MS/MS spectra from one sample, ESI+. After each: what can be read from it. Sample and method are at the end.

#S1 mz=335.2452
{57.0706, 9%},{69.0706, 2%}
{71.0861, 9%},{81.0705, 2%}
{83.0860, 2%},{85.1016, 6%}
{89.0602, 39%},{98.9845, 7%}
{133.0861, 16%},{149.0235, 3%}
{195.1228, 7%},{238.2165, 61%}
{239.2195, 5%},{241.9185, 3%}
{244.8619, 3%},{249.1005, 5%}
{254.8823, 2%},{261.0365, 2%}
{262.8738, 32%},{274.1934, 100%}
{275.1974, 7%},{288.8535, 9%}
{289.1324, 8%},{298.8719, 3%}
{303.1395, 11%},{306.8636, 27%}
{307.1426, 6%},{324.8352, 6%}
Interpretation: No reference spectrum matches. No confident formula. Small ions: 133.0861 C6H13O3+, 89.0602 C4H9O2+, 85.1016 C6H13+, 71.0861 C5H11+. Retention 671 s.

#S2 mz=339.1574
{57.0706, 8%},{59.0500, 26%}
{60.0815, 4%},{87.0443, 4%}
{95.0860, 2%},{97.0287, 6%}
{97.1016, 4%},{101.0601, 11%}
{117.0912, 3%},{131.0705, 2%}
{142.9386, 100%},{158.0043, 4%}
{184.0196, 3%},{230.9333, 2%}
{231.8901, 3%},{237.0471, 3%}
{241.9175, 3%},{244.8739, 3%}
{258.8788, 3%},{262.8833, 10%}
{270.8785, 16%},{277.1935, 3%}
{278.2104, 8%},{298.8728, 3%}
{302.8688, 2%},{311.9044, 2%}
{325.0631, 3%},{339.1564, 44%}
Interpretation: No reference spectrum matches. No confident formula. Small ions: 101.0601 C5H9O2+, 97.0287 C5H5O2+. Retention 808 s.

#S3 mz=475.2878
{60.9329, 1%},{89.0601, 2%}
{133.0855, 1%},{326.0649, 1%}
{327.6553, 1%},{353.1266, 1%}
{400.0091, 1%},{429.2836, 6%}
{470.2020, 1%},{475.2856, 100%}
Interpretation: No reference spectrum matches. No confident formula. Neutral losses: CH2O2 to 429.2836. Small ions: 89.0601 C4H9O2+. Retention 505 s.

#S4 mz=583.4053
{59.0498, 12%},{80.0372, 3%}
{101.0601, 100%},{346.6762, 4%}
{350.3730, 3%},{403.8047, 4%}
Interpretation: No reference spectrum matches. Candidate ion formulas, none certain: C29H59O11+ 0.69. The first would be C29H58O11 as [M+H]+. Assuming C29H59O11+: peaks explained: 101.0601 C5H9O2+, 59.0498 C3H7O+. Retention 744 s.

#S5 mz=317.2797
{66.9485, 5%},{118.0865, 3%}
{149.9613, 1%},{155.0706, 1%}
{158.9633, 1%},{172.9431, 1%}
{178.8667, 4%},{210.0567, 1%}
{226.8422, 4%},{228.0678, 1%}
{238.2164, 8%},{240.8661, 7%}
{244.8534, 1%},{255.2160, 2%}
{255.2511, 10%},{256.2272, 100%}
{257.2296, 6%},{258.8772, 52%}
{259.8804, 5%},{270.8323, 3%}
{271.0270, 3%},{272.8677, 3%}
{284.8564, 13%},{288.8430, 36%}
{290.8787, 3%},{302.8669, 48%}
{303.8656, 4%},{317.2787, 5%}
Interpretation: Best ion formula, uncertain: C17H37N2O3+. Much of the strong signal is not assigned to this ion. Retention 466 s.

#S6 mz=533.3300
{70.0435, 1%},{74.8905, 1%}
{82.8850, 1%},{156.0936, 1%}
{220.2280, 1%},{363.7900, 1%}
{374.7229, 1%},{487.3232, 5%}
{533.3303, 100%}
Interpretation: Best ion formula, uncertain: C25H50NaO10+. Another ion of the same compound would help confirm this. Retention 499 s.

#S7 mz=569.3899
{59.0499, 100%} C3H7O+,{87.0446, 54%} C4H7O2+
{101.0603, 41%} C5H9O2+,{117.0912, 29%} C6H13O2+
{134.9655, 7%},{150.9708, 6%}
{396.4534, 6%}
Interpretation: Best ion formula, uncertain: C28H57O11+. Retention 448 s.

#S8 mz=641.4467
{57.0342, 1%},{59.0500, 14%} C3H7O+
{87.0446, 2%},{101.0601, 100%} C5H9O2+
{117.0913, 2%},{282.2314, 1%}
{315.1922, 2%}
Interpretation: Best ion formula, uncertain: C32H65O12+. Retention 557 s.
Structure candidates, most likely first: 2-[2-[2-(2-ethoxypropoxy)propoxy]propoxy]propyl acetate, CCOC(C)COC(C)COC(C)COC(C)COC(C)=O as [2M+H]+: 11%; CC(=O)OC(C)COC(C)COC(C)COC(C)COC(C)COC(C)COC(C)COC(C)COC(C)COC(C)CO as [M+H]+ (in silico): 8%; none of these: 81%

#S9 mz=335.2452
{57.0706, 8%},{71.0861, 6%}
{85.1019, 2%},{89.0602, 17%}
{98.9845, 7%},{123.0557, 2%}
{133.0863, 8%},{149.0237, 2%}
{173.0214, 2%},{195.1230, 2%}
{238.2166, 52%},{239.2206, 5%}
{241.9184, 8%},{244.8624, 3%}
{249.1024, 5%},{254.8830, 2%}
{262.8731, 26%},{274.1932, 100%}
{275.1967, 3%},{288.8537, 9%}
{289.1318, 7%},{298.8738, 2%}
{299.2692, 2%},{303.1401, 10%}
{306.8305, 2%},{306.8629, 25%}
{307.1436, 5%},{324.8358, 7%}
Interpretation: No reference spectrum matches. Candidate ion formulas, none certain: C16H36N2O3P+ 0.20. Small ions: 133.0863 C6H13O3+, 89.0602 C4H9O2+, 71.0861 C5H11+. Retention 565 s.

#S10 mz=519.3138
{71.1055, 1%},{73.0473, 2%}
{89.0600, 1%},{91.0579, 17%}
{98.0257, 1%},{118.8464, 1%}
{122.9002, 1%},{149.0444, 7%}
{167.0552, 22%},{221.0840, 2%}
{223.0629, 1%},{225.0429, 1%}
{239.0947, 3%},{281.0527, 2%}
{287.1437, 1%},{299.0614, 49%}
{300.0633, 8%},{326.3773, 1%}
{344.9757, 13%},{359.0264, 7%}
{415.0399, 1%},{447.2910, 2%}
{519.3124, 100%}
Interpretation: Reads as siloxane background ion. Retention 506 s.

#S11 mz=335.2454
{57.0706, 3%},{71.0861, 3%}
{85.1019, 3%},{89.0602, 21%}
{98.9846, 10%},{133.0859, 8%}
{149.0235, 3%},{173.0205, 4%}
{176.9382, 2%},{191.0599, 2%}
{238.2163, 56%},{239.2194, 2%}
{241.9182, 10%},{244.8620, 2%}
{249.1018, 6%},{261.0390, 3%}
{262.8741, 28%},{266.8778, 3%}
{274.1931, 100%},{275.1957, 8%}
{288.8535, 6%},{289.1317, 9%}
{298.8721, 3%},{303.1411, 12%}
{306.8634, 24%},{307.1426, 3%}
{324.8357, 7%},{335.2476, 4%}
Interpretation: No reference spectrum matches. No confident formula. Small ions: 133.0859 C6H13O3+, 89.0602 C4H9O2+. Retention 526 s.

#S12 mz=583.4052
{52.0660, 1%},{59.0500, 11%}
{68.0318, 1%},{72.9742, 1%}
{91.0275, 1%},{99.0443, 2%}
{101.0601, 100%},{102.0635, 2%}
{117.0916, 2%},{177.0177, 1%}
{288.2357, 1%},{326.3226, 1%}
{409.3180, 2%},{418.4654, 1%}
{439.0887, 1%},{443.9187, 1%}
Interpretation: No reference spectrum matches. Candidate ion formulas, none certain: C29H59O11+ 0.56. The first would be C29H58O11 as [M+H]+. Assuming C29H59O11+: peaks explained: 101.0601 C5H9O2+, 59.0500 C3H7O+. Retention 448 s.

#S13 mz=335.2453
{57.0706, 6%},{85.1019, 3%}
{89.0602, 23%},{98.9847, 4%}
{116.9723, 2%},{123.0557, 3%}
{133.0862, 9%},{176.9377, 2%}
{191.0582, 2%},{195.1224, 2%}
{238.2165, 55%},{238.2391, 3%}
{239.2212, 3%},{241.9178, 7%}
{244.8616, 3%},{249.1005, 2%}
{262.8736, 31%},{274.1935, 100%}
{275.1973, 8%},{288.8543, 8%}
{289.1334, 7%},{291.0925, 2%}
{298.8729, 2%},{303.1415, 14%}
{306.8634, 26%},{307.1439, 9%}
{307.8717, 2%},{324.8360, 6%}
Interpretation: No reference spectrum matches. No confident formula. Small ions: 133.0862 C6H13O3+, 89.0602 C4H9O2+. Retention 598 s.

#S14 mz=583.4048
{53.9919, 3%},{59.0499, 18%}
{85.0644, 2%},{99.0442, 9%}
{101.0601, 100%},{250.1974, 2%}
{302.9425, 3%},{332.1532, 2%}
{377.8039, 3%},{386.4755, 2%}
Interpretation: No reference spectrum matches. Candidate ion formulas, none certain: C29H59O11+ 0.54. The first would be C29H58O11 as [M+H]+. Assuming C29H59O11+: assigned ions: 101.0601 C5H9O2+, 99.0442 C5H7O2+, 59.0499 C3H7O+. Retention 688 s.

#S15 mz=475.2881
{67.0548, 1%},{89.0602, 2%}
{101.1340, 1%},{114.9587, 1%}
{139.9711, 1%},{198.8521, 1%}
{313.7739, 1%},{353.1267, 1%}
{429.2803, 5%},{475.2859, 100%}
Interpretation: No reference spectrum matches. No confident formula. Small ions: 89.0602 C4H9O2+, 67.0548 C5H7+. Retention 589 s.

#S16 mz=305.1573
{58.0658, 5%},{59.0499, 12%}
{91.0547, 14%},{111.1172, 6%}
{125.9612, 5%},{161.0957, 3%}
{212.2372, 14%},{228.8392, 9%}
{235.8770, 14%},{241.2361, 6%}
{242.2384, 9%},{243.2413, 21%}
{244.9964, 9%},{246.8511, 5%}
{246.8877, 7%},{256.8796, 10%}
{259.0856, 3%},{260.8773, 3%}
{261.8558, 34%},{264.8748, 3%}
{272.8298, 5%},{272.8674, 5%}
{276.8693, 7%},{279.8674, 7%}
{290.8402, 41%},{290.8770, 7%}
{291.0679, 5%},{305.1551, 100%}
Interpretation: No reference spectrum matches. No confident formula. Small ions: 111.1172 C8H15+, 91.0547 C7H7+. Retention 513 s.

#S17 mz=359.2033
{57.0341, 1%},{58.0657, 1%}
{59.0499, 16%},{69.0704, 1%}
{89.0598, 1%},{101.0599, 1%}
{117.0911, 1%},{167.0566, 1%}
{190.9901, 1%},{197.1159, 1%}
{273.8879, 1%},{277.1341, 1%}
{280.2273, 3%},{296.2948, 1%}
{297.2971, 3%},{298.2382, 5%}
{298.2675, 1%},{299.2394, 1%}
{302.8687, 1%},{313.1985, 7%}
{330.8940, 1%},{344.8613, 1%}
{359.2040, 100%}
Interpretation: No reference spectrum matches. No confident formula. Neutral losses: CH2O2 to 313.1985. Small ions: 117.0911 C6H13O2+, 58.0657 C3H8N+, 57.0341 C3H5O+. Retention 737 s.

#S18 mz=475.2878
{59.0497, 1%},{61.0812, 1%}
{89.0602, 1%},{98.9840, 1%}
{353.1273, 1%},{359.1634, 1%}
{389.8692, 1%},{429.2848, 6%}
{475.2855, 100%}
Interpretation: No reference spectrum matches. Candidate ion formulas, none certain: C22H44NaO9+ 0.38; C28H43O4S+ 0.29. Neutral losses: CH2O2 to 429.2848. Small ions: 89.0602 C4H9O2+, 59.0497 C3H7O+. Retention 444 s.

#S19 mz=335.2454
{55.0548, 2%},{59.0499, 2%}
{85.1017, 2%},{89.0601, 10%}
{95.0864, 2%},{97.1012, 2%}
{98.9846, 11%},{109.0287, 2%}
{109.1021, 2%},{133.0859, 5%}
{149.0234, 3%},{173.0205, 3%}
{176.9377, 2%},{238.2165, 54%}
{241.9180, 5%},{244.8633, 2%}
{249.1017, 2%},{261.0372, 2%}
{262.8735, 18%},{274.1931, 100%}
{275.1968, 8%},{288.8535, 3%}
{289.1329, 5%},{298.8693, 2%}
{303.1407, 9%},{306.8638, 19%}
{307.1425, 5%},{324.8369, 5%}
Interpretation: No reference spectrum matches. No confident formula. Small ions: 133.0859 C6H13O3+, 89.0601 C4H9O2+. Retention 485 s.

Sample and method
Source: Bathymodiolus brooksi
Mass spectrometer: Q Exactive
Preparation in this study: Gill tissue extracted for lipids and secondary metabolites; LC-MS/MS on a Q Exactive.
Material: gill tissue
Project: Bathymodiolus comp
